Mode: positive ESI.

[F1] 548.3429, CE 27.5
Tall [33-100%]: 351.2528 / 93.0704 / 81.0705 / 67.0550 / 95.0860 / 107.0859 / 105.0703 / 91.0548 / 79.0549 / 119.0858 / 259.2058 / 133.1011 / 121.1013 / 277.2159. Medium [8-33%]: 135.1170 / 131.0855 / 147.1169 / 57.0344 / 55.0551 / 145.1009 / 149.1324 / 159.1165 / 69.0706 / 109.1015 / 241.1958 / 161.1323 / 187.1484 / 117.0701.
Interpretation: Tentatively the lipid MGMG 18:3;O (C27H46O10, [M+NH4]+).

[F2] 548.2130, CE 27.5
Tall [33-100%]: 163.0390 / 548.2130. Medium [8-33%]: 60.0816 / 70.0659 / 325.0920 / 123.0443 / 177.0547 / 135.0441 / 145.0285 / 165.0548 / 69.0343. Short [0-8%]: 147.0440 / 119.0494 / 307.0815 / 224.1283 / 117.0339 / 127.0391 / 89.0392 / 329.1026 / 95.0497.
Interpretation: Tentative composition C27H34NO11+.

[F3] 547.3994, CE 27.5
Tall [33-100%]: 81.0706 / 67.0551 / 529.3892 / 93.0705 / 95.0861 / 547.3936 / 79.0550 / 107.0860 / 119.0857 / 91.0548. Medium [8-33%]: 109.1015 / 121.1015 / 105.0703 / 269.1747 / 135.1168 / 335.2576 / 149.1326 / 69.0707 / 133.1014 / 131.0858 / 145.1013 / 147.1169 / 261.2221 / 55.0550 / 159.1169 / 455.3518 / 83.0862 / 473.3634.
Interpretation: Precursor loses H2O to 529.3892. Tentative composition C33H55O6+.

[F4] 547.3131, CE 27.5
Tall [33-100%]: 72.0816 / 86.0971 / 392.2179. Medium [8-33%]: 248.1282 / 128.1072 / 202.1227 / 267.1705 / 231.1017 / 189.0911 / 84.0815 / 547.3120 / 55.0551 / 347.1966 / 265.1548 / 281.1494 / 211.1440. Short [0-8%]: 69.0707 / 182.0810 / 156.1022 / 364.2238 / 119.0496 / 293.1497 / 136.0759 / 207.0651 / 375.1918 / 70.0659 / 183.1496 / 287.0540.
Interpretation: Low-mass fragments fit 156.1022 C8H14NO2+, 128.1072 C7H14NO+. No formula scored well. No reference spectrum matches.

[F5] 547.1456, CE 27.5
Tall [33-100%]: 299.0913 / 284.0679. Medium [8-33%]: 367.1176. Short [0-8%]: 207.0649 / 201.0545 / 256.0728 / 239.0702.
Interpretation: [M+H]+ of C26H26O13; a weak lead is 6''-O-Malonylwistin, COc1ccc(-c2coc3cc(OC4OC(COC(=O)CC(=O)O)C(O)C(O)C4O)c(OC)cc3c2=O)cc1 or something close to it.
Ranked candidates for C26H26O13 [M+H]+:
  0.59 6''-O-Malonylwistin, COc1ccc(-c2coc3cc(OC4OC(COC(=O)CC(=O)O)C(O)C(O)C4O)c(OC)cc3c2=O)cc1
  0.41 none of these

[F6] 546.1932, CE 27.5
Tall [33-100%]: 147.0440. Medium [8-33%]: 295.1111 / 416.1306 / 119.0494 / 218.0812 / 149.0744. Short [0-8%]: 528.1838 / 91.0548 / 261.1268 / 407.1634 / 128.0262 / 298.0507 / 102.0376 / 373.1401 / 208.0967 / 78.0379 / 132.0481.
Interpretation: Ion C23H36N3O8S2+, likely [M+H]+ of C23H35N3O8S2; structure open.
Ranked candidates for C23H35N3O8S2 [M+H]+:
  0.13 CC(C)(CO)C(O)C(=O)NCCC(=O)NCCSC(=O)CC(SCC(N)C(=O)O)c1ccc(O)cc1 (in silico)
  0.87 none of these

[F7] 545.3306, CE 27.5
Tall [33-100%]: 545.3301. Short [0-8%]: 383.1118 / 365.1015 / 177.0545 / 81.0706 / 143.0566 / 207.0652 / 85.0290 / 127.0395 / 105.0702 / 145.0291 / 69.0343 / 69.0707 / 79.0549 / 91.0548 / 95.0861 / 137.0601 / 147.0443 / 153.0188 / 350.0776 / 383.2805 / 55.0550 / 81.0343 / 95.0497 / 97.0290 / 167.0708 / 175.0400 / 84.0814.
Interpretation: Low-mass fragments fit 127.0395 C6H7O3+, 105.0702 C8H9+, 85.0290 C4H5O2+. No formula scored well. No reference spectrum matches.

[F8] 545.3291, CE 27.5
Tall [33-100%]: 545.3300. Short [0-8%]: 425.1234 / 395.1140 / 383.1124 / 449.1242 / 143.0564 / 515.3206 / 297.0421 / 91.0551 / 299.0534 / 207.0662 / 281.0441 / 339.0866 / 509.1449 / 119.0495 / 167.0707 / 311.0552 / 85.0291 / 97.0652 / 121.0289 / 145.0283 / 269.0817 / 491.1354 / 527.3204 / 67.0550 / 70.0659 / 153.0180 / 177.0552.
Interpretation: Low-mass fragments fit 167.0707 C9H11O3+, 97.0652 C6H9O+. No formula scored well. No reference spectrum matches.

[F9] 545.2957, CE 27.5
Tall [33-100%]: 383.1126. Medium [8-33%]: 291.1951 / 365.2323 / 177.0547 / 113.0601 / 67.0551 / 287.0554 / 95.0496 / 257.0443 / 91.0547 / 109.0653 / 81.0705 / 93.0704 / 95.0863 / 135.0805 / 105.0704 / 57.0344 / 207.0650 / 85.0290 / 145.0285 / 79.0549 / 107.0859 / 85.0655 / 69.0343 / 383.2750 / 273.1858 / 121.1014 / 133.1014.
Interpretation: Precursor loses C6H12O6 to 365.2323. Low-mass fragments fit 113.0601 C6H9O2+, 95.0496 C6H7O+, 91.0547 C7H7+. Commonly read as 91.0547 (benzyl or tropylium), though other structures fit. No formula scored well. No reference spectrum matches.

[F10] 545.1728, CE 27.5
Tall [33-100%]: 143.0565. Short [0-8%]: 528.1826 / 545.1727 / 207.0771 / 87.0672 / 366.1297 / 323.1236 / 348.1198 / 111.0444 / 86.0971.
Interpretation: Candidate ion formulas, none certain: C21H29N4O13+ (score 0.36, explains 68%). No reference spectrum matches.

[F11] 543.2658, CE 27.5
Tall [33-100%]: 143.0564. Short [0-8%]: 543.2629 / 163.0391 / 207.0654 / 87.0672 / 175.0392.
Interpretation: Candidate ion formulas, none certain: C24H39N4O10+ (score 0.43, explains 87%). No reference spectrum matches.

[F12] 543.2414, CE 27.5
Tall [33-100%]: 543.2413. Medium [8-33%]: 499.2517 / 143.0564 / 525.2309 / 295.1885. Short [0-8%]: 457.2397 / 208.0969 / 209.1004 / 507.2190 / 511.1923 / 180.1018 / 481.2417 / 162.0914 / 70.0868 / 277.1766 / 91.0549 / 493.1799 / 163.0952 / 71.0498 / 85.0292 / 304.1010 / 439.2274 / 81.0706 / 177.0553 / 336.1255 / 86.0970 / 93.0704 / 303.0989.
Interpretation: Precursor loses H2O to 525.2309, CO2 to 499.2517. No formula scored well. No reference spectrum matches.

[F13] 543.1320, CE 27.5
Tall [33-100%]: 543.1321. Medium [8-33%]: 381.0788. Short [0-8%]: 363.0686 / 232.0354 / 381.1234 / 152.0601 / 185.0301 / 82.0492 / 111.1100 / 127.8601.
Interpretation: Precursor loses C6H10O5 to 381.0788, C6H12O6 to 363.0686. Ion C21H28NaO15+, likely [M+Na]+ of C21H28O15; structure open.

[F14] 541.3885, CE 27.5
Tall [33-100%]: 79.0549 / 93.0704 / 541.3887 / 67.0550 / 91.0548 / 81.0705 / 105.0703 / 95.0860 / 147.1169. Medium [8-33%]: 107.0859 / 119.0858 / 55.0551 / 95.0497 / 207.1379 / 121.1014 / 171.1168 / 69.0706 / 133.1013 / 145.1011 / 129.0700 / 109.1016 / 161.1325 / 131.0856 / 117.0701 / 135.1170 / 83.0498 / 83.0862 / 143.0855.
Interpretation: Tentative composition C34H53O5+.

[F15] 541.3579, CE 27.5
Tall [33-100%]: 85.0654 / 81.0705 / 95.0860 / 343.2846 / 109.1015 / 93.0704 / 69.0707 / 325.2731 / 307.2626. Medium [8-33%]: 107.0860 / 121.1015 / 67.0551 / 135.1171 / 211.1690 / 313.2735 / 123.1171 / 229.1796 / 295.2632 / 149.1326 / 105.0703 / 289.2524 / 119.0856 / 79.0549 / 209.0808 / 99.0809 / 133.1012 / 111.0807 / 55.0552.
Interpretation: Tentative composition C26H53O11+.

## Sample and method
Organism listed for the study: Wisteria sinensis
Mass spectrometer: Q Exactive
Dataset: Reference metabolome of Wisteria sinensis, several tissues, redundant spectra removed
